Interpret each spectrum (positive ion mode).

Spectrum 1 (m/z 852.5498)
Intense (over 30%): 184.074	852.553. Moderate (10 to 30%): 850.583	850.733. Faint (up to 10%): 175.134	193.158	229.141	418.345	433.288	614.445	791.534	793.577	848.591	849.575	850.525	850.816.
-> Best ion formula, uncertain: C48H80NNaO8P+. A better scan would help confirm this. (p = 0.77). Retention time: 11.1 min.
Peak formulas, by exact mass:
- 175.134 C9H19O3+
- 229.141 C10H22NaO4+
- 791.534 C47H77NaO6P+ loss of CH3NO2
- 852.553 C48H80NNaO8P+ precursor

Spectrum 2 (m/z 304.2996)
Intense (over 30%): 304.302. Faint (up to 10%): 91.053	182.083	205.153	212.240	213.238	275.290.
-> Composition C21H38N+; not identified further. A better scan would help confirm this. Retention time: 11.4 min.

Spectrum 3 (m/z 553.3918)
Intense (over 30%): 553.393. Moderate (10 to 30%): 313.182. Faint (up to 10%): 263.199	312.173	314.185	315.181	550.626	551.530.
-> Best ion formula, uncertain: C30H58NaO5S+. (p = 0.67). Retention time: 11.5 min.
Candidates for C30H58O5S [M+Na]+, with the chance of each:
- Didodecyl 3,3'-sulphinylbispropionate, CCCCCCCCCCCCOC(=O)CC[S+]([O-])CCC(=O)OCCCCCCCCCCCC, p=0.35
- none of these, p=0.65
Peak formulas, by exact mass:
- 263.199 C15H28NaO2+
- 553.393 C30H58NaO5S+ precursor

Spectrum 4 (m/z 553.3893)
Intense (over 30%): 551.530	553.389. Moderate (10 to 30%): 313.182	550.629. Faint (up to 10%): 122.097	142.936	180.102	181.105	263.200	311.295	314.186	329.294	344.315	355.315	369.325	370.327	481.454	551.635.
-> Composition C30H58NaO5S+; not identified further. Another ion of the same compound would help confirm this. Retention time: 11.5 min.

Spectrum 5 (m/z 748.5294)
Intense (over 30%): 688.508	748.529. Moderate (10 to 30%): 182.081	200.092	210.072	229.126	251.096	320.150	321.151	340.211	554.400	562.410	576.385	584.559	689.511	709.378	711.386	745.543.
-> Precursor loses C2H4O2 to 688.508. No formula scored well. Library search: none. Retention time: 11.8 min.

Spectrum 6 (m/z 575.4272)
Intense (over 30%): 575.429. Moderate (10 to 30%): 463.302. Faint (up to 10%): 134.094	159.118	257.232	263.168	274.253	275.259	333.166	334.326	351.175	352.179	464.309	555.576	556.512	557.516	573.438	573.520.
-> Best ion formula, uncertain: C33H60NaO6+. (p = 0.58). Retention time: 11.9 min.
Peak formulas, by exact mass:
- 159.118 C12H15+
- 275.259 C16H35O3+
- 333.166 C17H26NaO5+
- 463.302 C25H44NaO6+ loss of C8H16
- 575.429 C33H60NaO6+ precursor

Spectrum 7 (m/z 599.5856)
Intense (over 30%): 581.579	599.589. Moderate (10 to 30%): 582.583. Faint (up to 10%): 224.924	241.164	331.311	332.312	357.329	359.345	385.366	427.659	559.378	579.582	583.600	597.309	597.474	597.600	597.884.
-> Precursor loses H2O to 581.579. Candidate ion formulas, none certain: C40H75N2O+ 0.70. If right, neutral C40H74N2O, [M+H]+. Under C40H75N2O+: assigned ions: 581.579 C40H73N2+, 359.345 C24H43N2+, 357.329 C24H41N2+, 331.311 C22H39N2+. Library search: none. Retention time: 12.0 min.

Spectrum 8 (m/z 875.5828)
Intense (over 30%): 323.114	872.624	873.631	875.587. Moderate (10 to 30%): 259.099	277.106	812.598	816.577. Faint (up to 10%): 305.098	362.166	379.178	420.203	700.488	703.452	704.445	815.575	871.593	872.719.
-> Best ion formula, uncertain: C48H84NaO12+. Retention time: 12.1 min.

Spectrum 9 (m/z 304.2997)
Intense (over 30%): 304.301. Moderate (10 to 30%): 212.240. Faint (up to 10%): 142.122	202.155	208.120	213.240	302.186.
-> Composition C21H38N+; not identified further. A better scan would help confirm this. Retention time: 12.4 min.

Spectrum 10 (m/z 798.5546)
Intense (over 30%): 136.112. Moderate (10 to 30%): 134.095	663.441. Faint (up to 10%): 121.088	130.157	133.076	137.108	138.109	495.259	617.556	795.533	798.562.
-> By mass alone: 137.108 C8H13N2+, 136.112 C9H14N+. No formula scored well. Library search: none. Retention time: 12.7 min.

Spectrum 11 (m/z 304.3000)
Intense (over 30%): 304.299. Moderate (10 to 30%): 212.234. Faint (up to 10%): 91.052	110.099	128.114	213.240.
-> Composition C21H38N+; not identified further. Retention time: 12.9 min.

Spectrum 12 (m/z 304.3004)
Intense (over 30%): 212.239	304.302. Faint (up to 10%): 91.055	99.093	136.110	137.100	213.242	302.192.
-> Composition C21H38N+; not identified further. Likely class: Benzene and substituted derivatives. A better scan would help confirm this. (p = 0.98). Retention time: 14.0 min.
Peak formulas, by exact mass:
- 91.055 C7H7+
- 212.239 C14H30N+ loss of C7H8
- 304.302 C21H38N+ precursor

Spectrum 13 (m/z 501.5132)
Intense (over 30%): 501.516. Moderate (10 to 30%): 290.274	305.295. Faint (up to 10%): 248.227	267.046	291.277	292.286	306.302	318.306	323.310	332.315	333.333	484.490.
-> Precursor loses NH3 to 484.490. Candidate ion formulas, none certain: C34H65N2+ 0.78. If right, neutral C34H64N2, [M+H]+. Under C34H65N2+: fragments: 484.490 C34H62N+, 305.295 C20H37N2+. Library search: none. Retention time: 14.0 min.

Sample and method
Organism or sample type: Tunicata
Instrument: Bruker Maxis qTOF
Preparation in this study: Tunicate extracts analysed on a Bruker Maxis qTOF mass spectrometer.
Setting: South Africa marine collection
Method: Bruker Maxis qTOF
Material: tunicate extract
Title: South African Tunicate Collection
Accession: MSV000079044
